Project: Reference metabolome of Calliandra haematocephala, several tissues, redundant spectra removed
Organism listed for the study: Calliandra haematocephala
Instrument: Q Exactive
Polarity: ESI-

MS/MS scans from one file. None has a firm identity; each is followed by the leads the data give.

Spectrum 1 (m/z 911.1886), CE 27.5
463.0881 ... 100 (C21H19O12-) | 447.0930 ... 93 (C21H19O11-) | 169.0143 ... 85 (C7H5O5-) | 121.0296 ... 57 (C7H5O2-) | 125.0245 ... 46 (C6H5O3-) | 300.0275 ... 46 (C15H8O7-•) | 271.0246 ... 26 | 301.0346 ... 25 | 325.0566 ... 24 (C14H13O9-) | 316.0220 ... 22 (C15H8O8-•) | 173.0456 ... 22 (C7H9O5-) | 155.0345 ... 13 (C7H7O4-) | 464.0924 ... 12 | 107.0138 ... 10 | 448.0953 ... 9 | 255.0296 ... 9 | 111.0453 ... 9 (C6H7O2-) | 295.0826 ... 7 (C14H15O7-) | 151.0035 ... 7 | 287.0185 ... 5 | 93.0345 ... 4 | 178.9984 ... 4 | 243.0303 ... 4 | 96.9602 ... 3 | 317.0295 ... 3 | 83.0502 ... 3 | 81.0347 ... 2 | 227.0344 ... 2
Ion formula probably C42H39O23-.

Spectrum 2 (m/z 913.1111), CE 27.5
125.0245 ... 100 (C6H5O3-) | 609.0886 ... 63 (C29H21O15-) | 169.0143 ... 40 (C7H5O5-) | 161.0244 ... 34 (C9H5O3-) | 439.0668 ... 12 (C22H15O10-) | 287.0555 ... 11 | 610.0918 ... 9 | 305.0664 ... 8 (C15H13O7-) | 457.0773 ... 8 (C22H17O11-) | 761.0987 ... 7 (C36H25O19- (C7H4O4 lost)) | 321.0252 ... 6 (C14H9O9-) | 137.0245 ... 5 (C7H5O3-) | 269.0455 ... 5 (C15H9O5-) | 193.0143 ... 4 | 167.0349 ... 3 | 126.0276 ... 2 | 177.0556 ... 2 | 287.0209 ... 2 | 165.0188 ... 2 | 162.0282 ... 2
Ion formula probably C43H29O23-.

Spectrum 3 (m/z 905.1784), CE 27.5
463.0882 ... 100 (C21H19O12-) | 300.0276 ... 45 (C15H8O7-•) | 169.0142 ... 40 (C7H5O5-) | 271.0247 ... 30 | 125.0244 ... 27 (C6H5O3-) | 301.0349 ... 25 (C15H9O7-) | 316.0223 ... 19 (C15H8O8-•) | 441.0822 ... 17 (C22H17O10-) | 289.0716 ... 13 (C15H13O6-) | 464.0919 ... 11 | 255.0296 ... 10 | 151.0036 ... 9 | 178.9985 ... 5 | 317.0290 ... 5 | 109.0297 ... 5 (C6H5O2-) | 243.0297 ... 4 (C13H7O5-) | 287.0197 ... 4 | 107.0141 ... 3 | 137.0245 ... 3 | 245.0819 ... 3 | 193.0137 ... 2 | 203.0712 ... 2 | 272.0291 ... 2
Ion formula probably C43H37O22-.

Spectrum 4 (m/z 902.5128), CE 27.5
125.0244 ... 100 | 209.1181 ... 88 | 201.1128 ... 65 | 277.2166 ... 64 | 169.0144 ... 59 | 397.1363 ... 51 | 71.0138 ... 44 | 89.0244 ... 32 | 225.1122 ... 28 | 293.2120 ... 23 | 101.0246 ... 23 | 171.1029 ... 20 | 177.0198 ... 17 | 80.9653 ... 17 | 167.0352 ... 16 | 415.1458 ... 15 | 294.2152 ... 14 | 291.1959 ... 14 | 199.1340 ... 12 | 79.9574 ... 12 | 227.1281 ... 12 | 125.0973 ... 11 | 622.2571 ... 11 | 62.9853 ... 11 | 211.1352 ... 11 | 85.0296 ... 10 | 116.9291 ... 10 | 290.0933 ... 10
Small ions: 171.1029 C9H15O3-, 125.0973 C8H13O-, 125.0244 C6H5O3-, 101.0246 C4H5O3-, 89.0244 C3H5O3-, 85.0296 C4H5O2-, 71.0138 C3H3O2-. Often a marker: 89.0244 (lactate); isomers are possible.

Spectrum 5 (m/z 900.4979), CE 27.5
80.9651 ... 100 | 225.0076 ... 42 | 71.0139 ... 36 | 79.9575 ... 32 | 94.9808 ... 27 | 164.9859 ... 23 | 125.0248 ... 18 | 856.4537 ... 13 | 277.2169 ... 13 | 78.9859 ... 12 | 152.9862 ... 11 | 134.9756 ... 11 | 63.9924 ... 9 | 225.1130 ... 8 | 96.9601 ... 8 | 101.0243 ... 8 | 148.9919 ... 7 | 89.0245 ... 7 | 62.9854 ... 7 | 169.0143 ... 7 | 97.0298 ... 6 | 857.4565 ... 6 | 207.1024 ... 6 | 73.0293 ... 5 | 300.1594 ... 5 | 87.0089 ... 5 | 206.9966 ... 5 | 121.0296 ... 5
Small ions: 125.0248 C6H5O3-, 101.0243 C4H5O3-, 97.0298 C5H5O2-, 89.0245 C3H5O3-, 73.0293 C3H5O2-, 71.0139 C3H3O2-.

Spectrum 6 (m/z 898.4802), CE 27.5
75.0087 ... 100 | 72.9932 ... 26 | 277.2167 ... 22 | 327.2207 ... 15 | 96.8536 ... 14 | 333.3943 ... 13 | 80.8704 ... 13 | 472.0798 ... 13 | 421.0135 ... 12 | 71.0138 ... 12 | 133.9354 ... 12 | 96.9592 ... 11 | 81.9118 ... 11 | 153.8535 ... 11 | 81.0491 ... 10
Small ions: 75.0087 C2H3O3-, 72.9932 C2HO3-, 71.0138 C3H3O2-.

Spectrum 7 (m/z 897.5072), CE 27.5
71.0138 ... 100 (C3H3O2-) | 255.2328 ... 66 (C16H31O2-) | 171.1027 ... 52 (C9H15O3-) | 397.1349 ... 44 (C15H25O12-) | 75.0087 ... 36 (C2H3O3-) | 101.0245 ... 20 (C4H5O3-) | 221.1183 ... 19 (C13H17O3-) | 207.1027 ... 19 (C12H15O3-) | 897.5005 ... 19 (C43H77O19- (precursor)) | 89.0244 ... 18 (C3H5O3-) | 201.1132 ... 15 (C10H17O4-) | 113.0244 ... 14 (C5H5O3-) | 277.2162 ... 13 | 239.1287 ... 11 (C13H19O4-) | 199.0975 ... 11 (C10H15O4-) | 861.4914 ... 10 | 225.1134 ... 10 (C12H17O4-) | 125.0243 ... 10 (C6H5O3-) | 415.1458 ... 9 (C15H27O13-) | 85.0297 ... 8 (C4H5O2-) | 97.0296 ... 8 (C5H5O2-) | 87.0086 ... 7 (C3H3O3-) | 235.0829 ... 7 (C9H15O7-) | 73.0295 ... 6 (C3H5O2-) | 179.0559 ... 6 (C6H11O6-) | 109.0661 ... 6 (C7H9O-) | 379.1252 ... 6 (C15H23O11-) | 256.2362 ... 6
C43H77O19-; most likely C43H78O19 as [M-H]-. No structure assigned.

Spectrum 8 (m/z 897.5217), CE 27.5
309.2071 ... 100 (C18H29O4-) | 291.1967 ... 37 (C18H27O3-) | 253.0927 ... 28 (C9H17O8-) | 223.1334 ... 20 (C13H19O3-) | 293.2099 ... 19 | 125.0243 ... 17 (C6H5O3-) | 195.1387 ... 12 (C12H19O2-) | 169.0138 ... 11 (C7H5O5-) | 310.2103 ... 10 | 397.1342 ... 9 | 292.1995 ... 8 | 545.2939 ... 8 | 89.0247 ... 8 (C3H5O3-) | 239.1652 ... 7 (C14H23O3-) | 71.0138 ... 6 (C3H3O2-) | 221.1540 ... 6 (C14H21O2-) | 887.3799 ... 5 | 167.0349 ... 4 (C8H7O4-) | 224.1362 ... 4 | 73.9955 ... 4 | 323.2328 ... 4 | 214.1072 ... 4
Ion formula probably C47H77O16-.
